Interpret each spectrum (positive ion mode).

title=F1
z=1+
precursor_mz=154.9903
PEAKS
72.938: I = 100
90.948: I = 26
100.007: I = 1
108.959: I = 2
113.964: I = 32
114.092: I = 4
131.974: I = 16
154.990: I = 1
Reads as inorganic or metal-containing ion. Estimated probability 0.80. It comes off at 389 s. Collision energy 60.

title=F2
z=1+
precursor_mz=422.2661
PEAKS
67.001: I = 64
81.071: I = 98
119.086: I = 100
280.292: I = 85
Tentative composition C20H41NO6P+. This scan alone may not settle the call. Estimated probability 0.70. It comes off at 391 s. Collision energy 60.
Fragment ions: 119.086 = C9H11+; 81.071 = C6H9+

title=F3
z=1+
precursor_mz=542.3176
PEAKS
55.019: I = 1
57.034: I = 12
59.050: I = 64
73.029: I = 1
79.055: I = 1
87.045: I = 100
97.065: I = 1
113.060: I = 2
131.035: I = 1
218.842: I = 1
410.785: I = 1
Tentative composition C24H48NO12+. Estimated probability 0.69. It comes off at 374 s. Collision energy 60.
Fragment ions: 87.045 = C4H7O2+; 59.050 = C3H7O+; 57.034 = C3H5O+

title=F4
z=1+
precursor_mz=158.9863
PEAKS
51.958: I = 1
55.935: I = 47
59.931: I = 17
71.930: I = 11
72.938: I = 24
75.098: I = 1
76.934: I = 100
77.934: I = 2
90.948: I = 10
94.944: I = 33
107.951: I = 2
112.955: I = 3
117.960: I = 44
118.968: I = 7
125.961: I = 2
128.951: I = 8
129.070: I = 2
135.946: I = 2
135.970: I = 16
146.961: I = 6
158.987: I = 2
Reads as inorganic or metal-containing ion. Estimated probability 0.80. It comes off at 389 s. Collision energy 60.

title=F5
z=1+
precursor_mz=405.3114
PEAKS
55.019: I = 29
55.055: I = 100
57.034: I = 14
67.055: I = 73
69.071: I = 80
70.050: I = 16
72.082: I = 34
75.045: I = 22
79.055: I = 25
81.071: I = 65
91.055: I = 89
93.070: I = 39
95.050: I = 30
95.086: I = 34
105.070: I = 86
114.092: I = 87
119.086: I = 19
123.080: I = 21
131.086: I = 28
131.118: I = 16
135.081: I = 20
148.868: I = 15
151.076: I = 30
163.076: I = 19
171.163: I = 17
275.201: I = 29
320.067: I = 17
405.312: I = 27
Fragments with one fitting formula: 119.086 C9H11+, 114.092 C6H12NO+, 105.070 C8H9+, 95.086 C7H11+, 95.050 C6H7O+, 93.070 C7H9+, 91.055 C7H7+, 81.071 C6H9+, 72.082 C4H10N+, 69.071 C5H9+, 67.055 C5H7+. Often a marker: 91.055 (benzyl or tropylium); isomers are possible. It comes off at 376 s. Collision energy 60.

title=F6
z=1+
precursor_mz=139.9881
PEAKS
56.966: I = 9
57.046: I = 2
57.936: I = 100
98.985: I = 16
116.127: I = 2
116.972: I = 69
Reads as inorganic or metal-containing ion. Estimated probability 0.80. It comes off at 387 s. Collision energy 60.

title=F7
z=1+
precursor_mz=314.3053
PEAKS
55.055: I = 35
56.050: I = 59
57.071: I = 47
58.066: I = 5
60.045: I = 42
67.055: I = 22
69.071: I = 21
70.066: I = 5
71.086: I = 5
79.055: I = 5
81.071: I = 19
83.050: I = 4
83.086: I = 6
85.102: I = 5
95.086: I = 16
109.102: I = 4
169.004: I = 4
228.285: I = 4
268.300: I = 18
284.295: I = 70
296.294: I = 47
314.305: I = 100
The ion is C19H40NO2+. Estimated probability 1.00. It comes off at 380 s. Collision energy 60.
Fragment ions: 314.305 = C19H40NO2+ precursor; 109.102 = C8H13+; 95.086 = C7H11+; 85.102 = C6H13+; 83.086 = C6H11+; 83.050 = C5H7O+; 81.071 = C6H9+; 79.055 = C6H7+; 71.086 = C5H11+; 70.066 = C4H8N+; 69.071 = C5H9+; 67.055 = C5H7+; 60.045 = C2H6NO+; 58.066 = C3H8N+; 57.071 = C4H9+; 56.050 = C3H6N+; 55.055 = C4H7+
Possible structures for C19H39NO2 [M+H]+ (probability): 2-amino-1-hydroxynonadecan-3-one, CCCCCCCCCCCCCCCCC(=O)C(N)CO 0.10; none of these 0.90

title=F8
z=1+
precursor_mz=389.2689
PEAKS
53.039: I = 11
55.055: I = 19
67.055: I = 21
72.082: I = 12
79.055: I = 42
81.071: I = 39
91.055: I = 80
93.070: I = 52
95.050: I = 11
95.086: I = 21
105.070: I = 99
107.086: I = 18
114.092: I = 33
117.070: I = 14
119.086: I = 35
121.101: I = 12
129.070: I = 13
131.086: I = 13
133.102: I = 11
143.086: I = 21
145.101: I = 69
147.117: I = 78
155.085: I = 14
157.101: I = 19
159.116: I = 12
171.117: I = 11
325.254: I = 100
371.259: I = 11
Likely formula C24H36O4 ([M+H]+, ion C24H37O4+). Estimated probability 0.74. It comes off at 370 s. Collision energy 60.
Fragment ions: 371.259 = C24H35O3+ (loss of H2O); 325.254 = C23H33O+ (loss of CH2O2 + H2O); 171.117 = C13H15+; 157.101 = C12H13+; 147.117 = C11H15+; 145.101 = C11H13+; 143.086 = C11H11+; 133.102 = C10H13+; 131.086 = C10H11+; 129.070 = C10H9+; 121.101 = C9H13+; 119.086 = C9H11+; 117.070 = C9H9+; 107.086 = C8H11+; 105.070 = C8H9+; 95.086 = C7H11+; 95.050 = C6H7O+; 93.070 = C7H9+; 91.055 = C7H7+; 81.071 = C6H9+; 79.055 = C6H7+; 67.055 = C5H7+; 55.055 = C4H7+; 53.039 = C4H5+
Possible structures for C24H36O4 [M+H]+ (probability): 3,12-Diketocholanic acid, CC(CCC(=O)O)C1CCC2C3CCC4CC(=O)CCC4(C)C3CC(=O)C12C 0.42; none of these 0.58

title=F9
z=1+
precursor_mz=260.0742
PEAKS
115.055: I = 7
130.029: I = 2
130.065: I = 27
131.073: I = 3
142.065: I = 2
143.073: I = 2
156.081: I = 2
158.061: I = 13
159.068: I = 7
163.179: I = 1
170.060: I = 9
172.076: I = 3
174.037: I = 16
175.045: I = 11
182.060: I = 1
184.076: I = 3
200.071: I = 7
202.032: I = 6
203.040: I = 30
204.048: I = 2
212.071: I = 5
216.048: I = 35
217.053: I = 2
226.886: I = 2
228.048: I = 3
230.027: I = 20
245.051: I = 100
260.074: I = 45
Likely formula C14H13NO2S ([M+H]+, ion C14H14NO2S+). It comes off at 393 s. Collision energy 60.

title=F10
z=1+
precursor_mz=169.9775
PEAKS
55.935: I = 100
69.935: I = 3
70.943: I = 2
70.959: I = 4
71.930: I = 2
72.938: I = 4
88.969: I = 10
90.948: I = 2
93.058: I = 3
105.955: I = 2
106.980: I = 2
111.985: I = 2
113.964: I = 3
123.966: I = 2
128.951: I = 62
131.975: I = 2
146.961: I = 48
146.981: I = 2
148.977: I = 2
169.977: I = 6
Reads as inorganic or metal-containing ion. Estimated probability 0.80. It comes off at 385 s. Collision energy 60.

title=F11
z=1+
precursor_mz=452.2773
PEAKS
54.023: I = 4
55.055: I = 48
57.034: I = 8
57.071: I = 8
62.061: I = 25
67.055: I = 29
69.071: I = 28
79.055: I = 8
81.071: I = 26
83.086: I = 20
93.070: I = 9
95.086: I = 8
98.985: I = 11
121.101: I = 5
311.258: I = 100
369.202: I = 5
The ion is C21H43NO7P+. Estimated probability 1.00. It comes off at 378 s. Collision energy 60.
Fragment ions: 121.101 = C9H13+; 98.985 = H4O4P+; 95.086 = C7H11+; 93.070 = C7H9+; 83.086 = C6H11+; 81.071 = C6H9+; 79.055 = C6H7+; 69.071 = C5H9+; 67.055 = C5H7+; 62.061 = C2H8NO+; 57.071 = C4H9+; 57.034 = C3H5O+; 55.055 = C4H7+

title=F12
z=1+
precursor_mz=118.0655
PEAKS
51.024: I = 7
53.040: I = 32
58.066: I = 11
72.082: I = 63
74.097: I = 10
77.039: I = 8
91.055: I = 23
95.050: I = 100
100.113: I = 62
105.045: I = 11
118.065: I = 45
The ion is C8H8N+. Some main peaks are unassigned, so the spectrum may be mixed. It comes off at 385 s. Collision energy 60.

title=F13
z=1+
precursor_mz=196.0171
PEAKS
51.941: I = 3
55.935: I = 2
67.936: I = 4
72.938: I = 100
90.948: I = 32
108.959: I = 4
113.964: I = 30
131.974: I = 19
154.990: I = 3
Reads as inorganic or metal-containing ion. Estimated probability 0.80. It comes off at 391 s. Collision energy 60.

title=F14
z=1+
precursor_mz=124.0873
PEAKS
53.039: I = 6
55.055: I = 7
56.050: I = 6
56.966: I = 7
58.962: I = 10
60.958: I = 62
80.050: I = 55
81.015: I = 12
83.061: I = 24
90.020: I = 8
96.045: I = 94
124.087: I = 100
Tentative composition C6H10N3+. The call may need more than this one scan. It comes off at 369 s. Collision energy 60.

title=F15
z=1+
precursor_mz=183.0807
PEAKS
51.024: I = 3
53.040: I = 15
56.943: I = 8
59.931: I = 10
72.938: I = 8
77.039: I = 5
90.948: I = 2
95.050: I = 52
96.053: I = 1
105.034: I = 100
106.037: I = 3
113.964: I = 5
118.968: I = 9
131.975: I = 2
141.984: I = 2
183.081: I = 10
Likely Benzophenone, O=C(c1ccccc1)c1ccccc1 (C13H10O, [M+H]+). Estimated probability 0.89. It comes off at 387 s. Collision energy 60.
Fragment ions: 183.081 = C13H11O+ precursor; 105.034 = C7H5O+ benzoyl; 95.050 = C6H7O+ (loss of C7H4); 77.039 = C6H5+ phenyl; 53.040 = C4H5+
Possible structures for C13H10O [M+H]+ (probability): Benzophenone, O=C(c1ccccc1)c1ccccc1 0.89; none of these 0.11

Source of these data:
Source: Rattus norvegicus
Instrument: Thermo Q Exactive Orbitrap
Material: feces
Health: CCl4-induced liver fibrosis
Time: 2 weeks
Treatment: normal saline (CCl4 model control)
Sample: concentration: 0.90%
Data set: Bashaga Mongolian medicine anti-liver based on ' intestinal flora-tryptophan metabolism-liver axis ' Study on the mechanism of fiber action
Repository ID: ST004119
